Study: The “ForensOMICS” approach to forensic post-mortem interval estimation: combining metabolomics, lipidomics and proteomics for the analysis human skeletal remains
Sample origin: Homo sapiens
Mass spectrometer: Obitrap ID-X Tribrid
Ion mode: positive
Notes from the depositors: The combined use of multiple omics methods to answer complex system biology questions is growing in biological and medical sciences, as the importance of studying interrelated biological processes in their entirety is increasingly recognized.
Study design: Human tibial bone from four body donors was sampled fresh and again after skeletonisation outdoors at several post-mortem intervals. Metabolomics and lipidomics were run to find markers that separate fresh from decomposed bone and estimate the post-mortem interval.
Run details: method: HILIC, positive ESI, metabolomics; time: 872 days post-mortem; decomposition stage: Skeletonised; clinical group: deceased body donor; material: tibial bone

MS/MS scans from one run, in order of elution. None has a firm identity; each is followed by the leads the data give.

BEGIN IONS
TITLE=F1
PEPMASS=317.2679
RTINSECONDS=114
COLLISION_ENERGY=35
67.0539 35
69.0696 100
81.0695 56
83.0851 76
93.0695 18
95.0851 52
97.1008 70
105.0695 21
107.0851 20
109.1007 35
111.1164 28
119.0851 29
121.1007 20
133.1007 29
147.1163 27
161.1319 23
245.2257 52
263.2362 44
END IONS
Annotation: Likely 9,10-Dihydroxystearic acid, CCCCCCCCC(O)C(O)CCCCCCCC(=O)O or a close isomer (C18H36O4, [M+H]+). Likely class: Fatty Acyls.
Fragment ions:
  67.0539 C5H7+
  69.0696 C5H9+
  81.0695 C6H9+
  83.0851 C6H11+
  93.0695 C7H9+
  95.0851 C7H11+
  97.1008 C7H13+
  105.0695 C8H9+
  107.0851 C8H11+
  109.1007 C8H13+
  111.1164 C8H15+
  119.0851 C9H11+
  121.1007 C9H13+
  133.1007 C10H13+
  147.1163 C11H15+
  161.1319 C12H17+
  245.2257 C18H29+
  263.2362 C18H31O+

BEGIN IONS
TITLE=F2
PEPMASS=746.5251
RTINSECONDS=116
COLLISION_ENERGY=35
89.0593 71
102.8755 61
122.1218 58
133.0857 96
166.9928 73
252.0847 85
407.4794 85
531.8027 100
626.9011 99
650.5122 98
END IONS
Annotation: The ion is C36H76NO14+. A better scan would help confirm this. Much of the strong signal is not assigned to this ion.

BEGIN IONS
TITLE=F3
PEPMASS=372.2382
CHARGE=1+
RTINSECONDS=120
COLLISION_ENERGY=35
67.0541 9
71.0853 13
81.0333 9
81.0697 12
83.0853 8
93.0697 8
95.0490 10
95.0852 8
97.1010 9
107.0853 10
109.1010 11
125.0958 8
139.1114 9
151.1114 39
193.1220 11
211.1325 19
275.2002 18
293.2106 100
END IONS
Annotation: Tentative formulas, best first: C19H34NO6+ 0.56. Assuming C19H34NO6+: main product ions: 293.2106 C18H29O3+, 275.2002 C18H27O2+, 211.1325 C12H19O3+, 193.1220 C12H17O2+, 151.1114 C10H15O+, 139.1114 C9H15O+, 125.0958 C8H13O+, 109.1010 C8H13+, 107.0853 C8H11+, 97.1010 C7H13+, 95.0852 C7H11+, 95.0490 C6H7O+, 93.0697 C7H9+, 83.0853 C6H11+, 81.0697 C6H9+, 81.0333 C5H5O+, 71.0853 C5H11+, 67.0541 C5H7+.

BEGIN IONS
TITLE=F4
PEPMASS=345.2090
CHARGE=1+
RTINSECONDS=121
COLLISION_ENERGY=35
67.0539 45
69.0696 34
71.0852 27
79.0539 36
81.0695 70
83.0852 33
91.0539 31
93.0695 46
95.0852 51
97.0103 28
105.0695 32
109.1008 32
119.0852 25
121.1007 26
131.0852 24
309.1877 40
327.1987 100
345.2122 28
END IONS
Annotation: Ion formula probably C18H33O4S+. This ion alone may not settle the call.
Fragment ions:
  67.0539 C5H7+
  69.0696 C5H9+
  71.0852 C5H11+
  79.0539 C6H7+
  81.0695 C6H9+
  83.0852 C6H11+
  91.0539 C7H7+
  93.0695 C7H9+
  95.0852 C7H11+
  97.0103 C5H5S+
  105.0695 C8H9+
  109.1008 C8H13+
  119.0852 C9H11+
  121.1007 C9H13+
  131.0852 C10H11+
  309.1877 C18H29O2S+
  327.1987 C18H31O3S+
  345.2122 precursor

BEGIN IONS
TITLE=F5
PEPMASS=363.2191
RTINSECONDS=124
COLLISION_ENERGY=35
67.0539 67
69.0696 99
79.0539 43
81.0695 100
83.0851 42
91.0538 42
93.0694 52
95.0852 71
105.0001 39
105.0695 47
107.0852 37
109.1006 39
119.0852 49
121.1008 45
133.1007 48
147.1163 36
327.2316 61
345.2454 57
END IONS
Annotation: Ion formula probably C18H35O5S+. A better scan would help confirm this. The spectrum may be mixed.
Fragment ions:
  67.0539 C5H7+
  69.0696 C5H9+
  79.0539 C6H7+
  81.0695 C6H9+
  83.0851 C6H11+
  91.0538 C7H7+
  93.0694 C7H9+
  95.0852 C7H11+
  105.0001 C3H5O2S+
  105.0695 C8H9+
  107.0852 C8H11+
  109.1006 C8H13+
  119.0852 C9H11+
  121.1008 C9H13+
  133.1007 C10H13+
  147.1163 C11H15+
Possible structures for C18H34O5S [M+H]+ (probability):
  CCCCCCCCCCCCOC(=O)CCS(=O)CCC(=O)O (in silico): 12%
  not listed: 88%

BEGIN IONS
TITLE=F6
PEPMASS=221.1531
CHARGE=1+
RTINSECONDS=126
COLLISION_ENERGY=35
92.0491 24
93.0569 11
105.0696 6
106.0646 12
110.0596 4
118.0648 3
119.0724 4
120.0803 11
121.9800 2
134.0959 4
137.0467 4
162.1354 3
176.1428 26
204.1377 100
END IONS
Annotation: No annotation.

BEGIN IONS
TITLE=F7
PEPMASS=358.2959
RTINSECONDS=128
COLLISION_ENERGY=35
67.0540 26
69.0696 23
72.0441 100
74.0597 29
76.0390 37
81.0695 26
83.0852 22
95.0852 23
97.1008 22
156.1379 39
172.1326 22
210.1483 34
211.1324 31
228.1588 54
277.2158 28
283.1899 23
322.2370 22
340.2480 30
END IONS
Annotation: Ion formula probably C20H40NO4+. A better scan would help confirm this. The spectrum may be mixed.
Fragment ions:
  67.0540 C5H7+
  69.0696 C5H9+
  72.0441 C3H6NO+
  74.0597 C3H8NO+
  76.0390 C2H6NO2+
  81.0695 C6H9+
  83.0852 C6H11+
  95.0852 C7H11+
  97.1008 C7H13+
  156.1379 C9H18NO+
  172.1326 C9H18NO2+
  228.1588 C12H22NO3+
  277.2158 C18H29O2+

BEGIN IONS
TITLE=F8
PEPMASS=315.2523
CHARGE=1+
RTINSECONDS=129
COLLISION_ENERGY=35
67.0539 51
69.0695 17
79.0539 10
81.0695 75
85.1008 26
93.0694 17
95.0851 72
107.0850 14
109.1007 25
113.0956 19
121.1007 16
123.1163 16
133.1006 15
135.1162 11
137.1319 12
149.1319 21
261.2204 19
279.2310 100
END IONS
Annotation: Likely formula C18H34O4 ([M+H]+, ion C18H35O4+). Likely class: Fatty Acyls.
Fragment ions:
  67.0539 C5H7+
  69.0695 C5H9+
  79.0539 C6H7+
  81.0695 C6H9+
  85.1008 C6H13+
  93.0694 C7H9+
  95.0851 C7H11+
  107.0850 C8H11+
  109.1007 C8H13+
  113.0956 C7H13O+
  121.1007 C9H13+
  123.1163 C9H15+
  133.1006 C10H13+
  135.1162 C10H15+
  137.1319 C10H17+
  149.1319 C11H17+
  261.2204 C18H29O+
  279.2310 C18H31O2+
